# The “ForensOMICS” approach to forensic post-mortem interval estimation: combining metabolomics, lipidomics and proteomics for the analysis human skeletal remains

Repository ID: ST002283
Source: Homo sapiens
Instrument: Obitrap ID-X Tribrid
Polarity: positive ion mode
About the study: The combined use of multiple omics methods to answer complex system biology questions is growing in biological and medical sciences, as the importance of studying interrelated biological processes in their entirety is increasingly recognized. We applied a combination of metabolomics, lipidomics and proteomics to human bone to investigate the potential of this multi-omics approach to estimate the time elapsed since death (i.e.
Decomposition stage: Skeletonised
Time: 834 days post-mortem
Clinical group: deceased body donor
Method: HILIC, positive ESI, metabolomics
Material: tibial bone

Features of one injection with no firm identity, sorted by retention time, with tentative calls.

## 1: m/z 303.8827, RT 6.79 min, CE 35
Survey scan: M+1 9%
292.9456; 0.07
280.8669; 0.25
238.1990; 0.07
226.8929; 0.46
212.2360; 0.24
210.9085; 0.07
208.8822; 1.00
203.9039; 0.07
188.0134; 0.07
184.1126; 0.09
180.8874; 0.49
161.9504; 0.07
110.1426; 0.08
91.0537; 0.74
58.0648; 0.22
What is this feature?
Reads as inorganic or metal-containing ion. A better scan would help confirm this.

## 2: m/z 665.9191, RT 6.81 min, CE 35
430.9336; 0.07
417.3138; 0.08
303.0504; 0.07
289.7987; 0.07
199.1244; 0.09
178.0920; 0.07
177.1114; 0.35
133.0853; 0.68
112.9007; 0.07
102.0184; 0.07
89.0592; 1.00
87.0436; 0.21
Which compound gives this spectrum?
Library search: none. No formula scored well. The spectrum may be mixed.

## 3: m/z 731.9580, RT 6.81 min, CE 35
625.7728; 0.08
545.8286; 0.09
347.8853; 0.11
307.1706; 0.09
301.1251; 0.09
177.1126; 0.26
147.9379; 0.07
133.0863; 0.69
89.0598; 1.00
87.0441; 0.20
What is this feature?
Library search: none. No formula scored well. The spectrum may be mixed.

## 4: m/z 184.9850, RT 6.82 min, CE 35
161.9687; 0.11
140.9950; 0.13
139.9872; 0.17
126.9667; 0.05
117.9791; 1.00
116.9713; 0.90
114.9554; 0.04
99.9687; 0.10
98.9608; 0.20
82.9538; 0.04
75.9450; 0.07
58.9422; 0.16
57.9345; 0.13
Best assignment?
Reads as inorganic or metal-containing ion.

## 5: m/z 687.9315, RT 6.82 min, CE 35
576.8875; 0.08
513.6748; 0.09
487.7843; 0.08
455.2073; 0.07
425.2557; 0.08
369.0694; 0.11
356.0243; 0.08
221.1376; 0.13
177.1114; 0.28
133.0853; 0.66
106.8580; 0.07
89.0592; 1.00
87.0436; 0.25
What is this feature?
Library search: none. No formula scored well. The spectrum may be mixed.

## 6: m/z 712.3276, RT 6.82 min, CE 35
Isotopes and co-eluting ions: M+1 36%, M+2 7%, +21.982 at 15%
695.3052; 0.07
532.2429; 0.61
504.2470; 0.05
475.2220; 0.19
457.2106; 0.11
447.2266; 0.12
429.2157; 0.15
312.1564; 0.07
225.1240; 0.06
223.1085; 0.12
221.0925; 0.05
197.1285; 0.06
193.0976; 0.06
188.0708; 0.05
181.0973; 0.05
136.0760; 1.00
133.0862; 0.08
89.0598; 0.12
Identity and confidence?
Likely formula C34H45N7O10 ([M+H]+, ion C34H46N7O10+).
Assigned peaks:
  223.1085 C14H13N3+•
  447.2266 C27H31N2O4+
  457.2106 C28H29N2O4+
  475.2220 C28H31N2O5+
  504.2470 C29H34N3O5+
Possible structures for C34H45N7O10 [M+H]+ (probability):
  CC(C)CC(NC(=O)C1CCC(=O)N1)C(=O)NC(CO)C(=O)NC(Cc1ccc(O)cc1)C(=O)NCC(=O)NC(Cc1ccc(O)cc1)C(N)=O (in silico): 11%
  CCC(C)C(NC(=O)C1CCC(=O)N1)C(=O)NC(CO)C(=O)NC(Cc1ccc(O)cc1)C(=O)NCC(=O)NC(Cc1ccc(O)cc1)C(N)=O (in silico): 3%
  not listed: 86%

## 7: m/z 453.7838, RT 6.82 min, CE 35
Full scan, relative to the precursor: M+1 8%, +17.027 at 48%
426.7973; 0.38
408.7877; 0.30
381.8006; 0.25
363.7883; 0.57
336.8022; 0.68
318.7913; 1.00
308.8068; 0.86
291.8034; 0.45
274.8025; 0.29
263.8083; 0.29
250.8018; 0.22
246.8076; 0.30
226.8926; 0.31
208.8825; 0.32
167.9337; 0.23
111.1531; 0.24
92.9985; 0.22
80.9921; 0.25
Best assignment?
Reads as inorganic or metal-containing ion.

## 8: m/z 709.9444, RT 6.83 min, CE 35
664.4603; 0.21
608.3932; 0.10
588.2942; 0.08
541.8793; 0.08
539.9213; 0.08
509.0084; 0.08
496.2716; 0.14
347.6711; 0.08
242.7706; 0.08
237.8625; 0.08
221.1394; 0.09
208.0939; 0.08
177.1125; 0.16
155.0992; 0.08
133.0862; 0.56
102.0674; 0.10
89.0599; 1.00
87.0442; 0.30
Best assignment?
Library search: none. No formula scored well. The spectrum may be mixed.

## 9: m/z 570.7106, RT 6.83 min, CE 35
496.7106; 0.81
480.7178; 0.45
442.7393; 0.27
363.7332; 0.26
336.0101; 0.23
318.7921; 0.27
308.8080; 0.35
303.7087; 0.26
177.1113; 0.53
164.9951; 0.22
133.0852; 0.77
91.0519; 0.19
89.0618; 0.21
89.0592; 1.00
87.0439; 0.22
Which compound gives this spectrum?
Reads as inorganic or metal-containing ion. A better scan would help confirm this. The spectrum may be mixed.

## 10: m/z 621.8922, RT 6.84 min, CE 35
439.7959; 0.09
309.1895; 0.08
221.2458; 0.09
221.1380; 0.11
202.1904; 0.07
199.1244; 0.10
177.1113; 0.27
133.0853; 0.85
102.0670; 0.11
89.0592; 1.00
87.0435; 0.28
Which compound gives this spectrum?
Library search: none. No formula scored well. The spectrum may be mixed.

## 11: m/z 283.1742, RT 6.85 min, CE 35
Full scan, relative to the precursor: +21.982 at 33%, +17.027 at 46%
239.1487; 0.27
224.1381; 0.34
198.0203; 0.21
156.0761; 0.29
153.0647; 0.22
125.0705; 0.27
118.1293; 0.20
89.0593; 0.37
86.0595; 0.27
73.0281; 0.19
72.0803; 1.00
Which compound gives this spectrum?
Best ion formula, uncertain: C12H27O7+. A better scan would help confirm this. Much of the strong signal is not assigned to this ion.

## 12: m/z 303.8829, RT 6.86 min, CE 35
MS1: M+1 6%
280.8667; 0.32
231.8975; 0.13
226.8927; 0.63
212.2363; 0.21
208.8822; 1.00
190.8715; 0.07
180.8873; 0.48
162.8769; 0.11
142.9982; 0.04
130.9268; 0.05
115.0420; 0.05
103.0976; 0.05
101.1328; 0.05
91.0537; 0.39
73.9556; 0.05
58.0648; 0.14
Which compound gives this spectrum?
Reads as inorganic or metal-containing ion. A better scan would help confirm this.

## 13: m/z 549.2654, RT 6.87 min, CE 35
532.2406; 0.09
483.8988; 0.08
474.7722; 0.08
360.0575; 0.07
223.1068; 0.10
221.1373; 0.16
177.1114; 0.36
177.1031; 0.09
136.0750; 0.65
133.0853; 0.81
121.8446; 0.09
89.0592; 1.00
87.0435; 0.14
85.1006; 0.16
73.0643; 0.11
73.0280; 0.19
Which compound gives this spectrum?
Best ion formula, uncertain: C25H37N6O8+. The spectrum may be mixed.
Assigned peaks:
  73.0280 C3H5O2+
  73.0643 C4H9O+
  85.1006 C6H13+
  87.0435 C4H7O2+
  89.0592 C4H9O2+
  133.0853 C6H13O3+
  136.0750 C8H10NO+
  177.1114 C8H17O4+
  221.1373 C10H21O5+
  223.1068 C11H15N2O3+

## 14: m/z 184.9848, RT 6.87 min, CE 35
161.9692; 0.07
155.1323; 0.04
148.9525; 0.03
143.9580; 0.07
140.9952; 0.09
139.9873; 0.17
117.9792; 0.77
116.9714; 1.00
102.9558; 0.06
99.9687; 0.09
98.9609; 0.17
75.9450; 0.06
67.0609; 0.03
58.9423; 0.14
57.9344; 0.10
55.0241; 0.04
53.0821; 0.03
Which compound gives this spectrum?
Reads as inorganic or metal-containing ion.

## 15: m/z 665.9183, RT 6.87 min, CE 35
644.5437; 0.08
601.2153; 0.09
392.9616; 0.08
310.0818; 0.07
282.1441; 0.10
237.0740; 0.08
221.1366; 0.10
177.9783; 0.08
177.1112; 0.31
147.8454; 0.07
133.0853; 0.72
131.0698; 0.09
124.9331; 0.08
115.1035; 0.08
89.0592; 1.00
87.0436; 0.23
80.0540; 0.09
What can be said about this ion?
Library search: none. No formula scored well. The spectrum may be mixed.
